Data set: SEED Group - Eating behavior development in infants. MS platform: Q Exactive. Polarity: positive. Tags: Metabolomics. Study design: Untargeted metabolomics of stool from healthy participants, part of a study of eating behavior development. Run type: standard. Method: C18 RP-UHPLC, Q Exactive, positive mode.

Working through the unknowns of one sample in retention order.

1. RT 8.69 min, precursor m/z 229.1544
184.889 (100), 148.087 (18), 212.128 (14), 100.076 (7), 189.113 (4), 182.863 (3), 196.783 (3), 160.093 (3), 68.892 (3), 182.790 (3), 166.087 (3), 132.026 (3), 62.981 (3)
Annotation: Best ion formula, uncertain: C11H21N2O3+. This ion alone may not settle the call. Some main peaks are unassigned, so the spectrum may be mixed.

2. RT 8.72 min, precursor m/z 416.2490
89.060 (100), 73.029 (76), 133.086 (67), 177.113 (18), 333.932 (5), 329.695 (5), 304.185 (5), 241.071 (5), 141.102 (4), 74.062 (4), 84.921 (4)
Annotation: C17H38NO10+; most likely C17H34O10 as [M+NH4]+. No structure assigned. Likely class: Carboxylic acids and derivatives.
Structure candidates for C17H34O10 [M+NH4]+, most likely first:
O=COCCOCCOCCOCCOCCOCCOCCOCCO (in silico): 0.21
other: 0.79
Annotated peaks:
177.113 C8H17O4+
133.086 C6H13O3+
89.060 C4H9O2+
73.029 C3H5O2+

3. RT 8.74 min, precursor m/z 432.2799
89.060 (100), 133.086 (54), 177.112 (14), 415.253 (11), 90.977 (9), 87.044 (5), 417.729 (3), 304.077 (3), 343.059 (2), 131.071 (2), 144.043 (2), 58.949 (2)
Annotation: [M+NH4]+ of C18H38O10, probably Nonaethylene glycol, OCCOCCOCCOCCOCCOCCOCCOCCOCCO.
Structure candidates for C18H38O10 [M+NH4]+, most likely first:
Nonaethylene glycol, OCCOCCOCCOCCOCCOCCOCCOCCOCCO: 0.87
other: 0.13
Annotated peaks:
415.253 C18H39O10+ (NH3 lost)
177.112 C8H17O4+ (*CCOCCOCCOCCO)
133.086 C6H13O3+ (*CCOCCOCCO)
89.060 C4H9O2+ (*CCOCCO)
87.044 C4H7O2+

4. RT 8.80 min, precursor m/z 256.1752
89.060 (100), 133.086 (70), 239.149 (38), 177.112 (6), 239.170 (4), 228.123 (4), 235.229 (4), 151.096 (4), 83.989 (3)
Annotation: Likely pentaethylene glycol, OCCOCCOCCOCCOCCO or a close isomer (C10H22O6, [M+NH4]+).
Structure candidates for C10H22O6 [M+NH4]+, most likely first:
pentaethylene glycol, OCCOCCOCCOCCOCCO: 0.45
other: 0.55
Annotated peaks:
239.149 C10H23O6+ (NH3 lost)
177.112 C8H17O4+ (C2H9NO2 lost)
133.086 C6H13O3+ (C4H13NO3 lost)
89.060 C4H9O2+ (C6H17NO4 lost)

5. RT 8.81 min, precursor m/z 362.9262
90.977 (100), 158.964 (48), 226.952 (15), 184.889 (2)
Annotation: Probably not a sample metabolite as such: salt cluster ion, C5H5O10Na6+.

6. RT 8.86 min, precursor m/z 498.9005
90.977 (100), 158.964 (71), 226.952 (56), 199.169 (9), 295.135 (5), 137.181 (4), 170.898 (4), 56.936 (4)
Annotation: Probably not a sample metabolite as such: salt cluster ion, C7H3O10F6Na6+.

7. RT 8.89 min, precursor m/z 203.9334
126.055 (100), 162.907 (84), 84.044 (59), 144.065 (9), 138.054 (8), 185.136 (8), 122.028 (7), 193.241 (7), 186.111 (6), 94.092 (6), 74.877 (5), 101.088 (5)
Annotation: No annotation.

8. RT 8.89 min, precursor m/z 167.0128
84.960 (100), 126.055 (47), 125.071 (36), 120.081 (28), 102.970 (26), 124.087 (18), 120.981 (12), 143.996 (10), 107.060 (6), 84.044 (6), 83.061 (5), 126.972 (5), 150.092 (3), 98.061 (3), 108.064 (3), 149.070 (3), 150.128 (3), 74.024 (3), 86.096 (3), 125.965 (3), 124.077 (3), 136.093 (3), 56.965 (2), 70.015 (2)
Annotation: Probably not a sample metabolite as such: calcium adduct ion, CaC5H7N2O2+.

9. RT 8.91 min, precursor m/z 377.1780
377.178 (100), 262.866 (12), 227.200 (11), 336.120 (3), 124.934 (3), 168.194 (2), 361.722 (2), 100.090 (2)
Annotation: Best ion formula, uncertain: C15H30NaO9+. This ion alone may not settle the call.

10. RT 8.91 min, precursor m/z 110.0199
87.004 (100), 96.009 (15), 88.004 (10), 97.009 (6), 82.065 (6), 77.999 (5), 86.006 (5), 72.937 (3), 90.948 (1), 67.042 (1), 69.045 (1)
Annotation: Probably not a sample metabolite as such: magnesium adduct ion, MgC2H4N3O+. This scan alone may not settle the call.

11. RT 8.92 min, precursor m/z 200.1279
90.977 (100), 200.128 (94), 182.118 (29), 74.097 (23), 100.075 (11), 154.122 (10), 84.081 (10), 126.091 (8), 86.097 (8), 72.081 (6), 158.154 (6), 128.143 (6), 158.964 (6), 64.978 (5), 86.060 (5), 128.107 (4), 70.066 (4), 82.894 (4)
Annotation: Best ion formula, uncertain: C10H18NO3+.

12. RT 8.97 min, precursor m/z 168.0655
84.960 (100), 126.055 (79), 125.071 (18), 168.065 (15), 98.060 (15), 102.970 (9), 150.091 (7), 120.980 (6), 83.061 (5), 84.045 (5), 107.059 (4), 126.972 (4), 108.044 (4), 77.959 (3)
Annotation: Composition C8H10NO3+; not identified further.

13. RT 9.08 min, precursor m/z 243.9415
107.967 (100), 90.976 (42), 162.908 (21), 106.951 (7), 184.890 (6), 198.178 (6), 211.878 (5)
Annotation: Likely inorganic or metal-containing ion.

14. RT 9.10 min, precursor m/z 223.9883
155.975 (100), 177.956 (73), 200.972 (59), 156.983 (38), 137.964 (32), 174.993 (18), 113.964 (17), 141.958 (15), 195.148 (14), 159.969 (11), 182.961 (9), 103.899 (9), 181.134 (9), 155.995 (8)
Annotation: Likely inorganic or metal-containing ion.

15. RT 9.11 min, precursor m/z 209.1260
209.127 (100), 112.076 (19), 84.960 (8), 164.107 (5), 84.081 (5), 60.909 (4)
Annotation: C9H18N2NaO2+; most likely C9H18N2O2 as [M+Na]+. No structure assigned. This ion alone may not settle the call.
Annotated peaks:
209.127 C9H18N2NaO2+ precursor
112.076 C6H10NO+ (C3H8NNaO lost)
84.081 C5H10N+ (C4H8NNaO2 lost)

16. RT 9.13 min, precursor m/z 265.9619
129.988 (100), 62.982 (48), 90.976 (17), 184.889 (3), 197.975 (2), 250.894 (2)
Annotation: Likely inorganic or metal-containing ion.

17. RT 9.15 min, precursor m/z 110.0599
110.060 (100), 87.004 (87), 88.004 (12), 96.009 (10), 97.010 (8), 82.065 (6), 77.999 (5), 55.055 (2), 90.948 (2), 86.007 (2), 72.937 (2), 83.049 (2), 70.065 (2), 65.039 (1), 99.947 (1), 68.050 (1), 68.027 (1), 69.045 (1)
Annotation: Composition C6H8NO+; not identified further. This scan alone may not settle the call.

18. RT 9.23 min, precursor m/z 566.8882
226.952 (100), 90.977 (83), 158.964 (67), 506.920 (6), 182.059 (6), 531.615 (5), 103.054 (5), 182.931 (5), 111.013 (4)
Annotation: Likely inorganic or metal-containing ion.

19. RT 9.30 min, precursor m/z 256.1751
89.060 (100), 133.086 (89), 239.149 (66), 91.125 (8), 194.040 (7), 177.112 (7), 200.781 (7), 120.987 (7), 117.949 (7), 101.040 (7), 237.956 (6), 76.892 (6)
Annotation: Likely pentaethylene glycol, OCCOCCOCCOCCOCCO or a close isomer (C10H22O6, [M+NH4]+).
Structure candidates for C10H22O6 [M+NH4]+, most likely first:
pentaethylene glycol, OCCOCCOCCOCCOCCO: 0.45
other: 0.55
Annotated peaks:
239.149 C10H23O6+ (NH3 lost)
177.112 C8H17O4+ (C2H9NO2 lost)
133.086 C6H13O3+ (C4H13NO3 lost)
89.060 C4H9O2+ (C6H17NO4 lost)
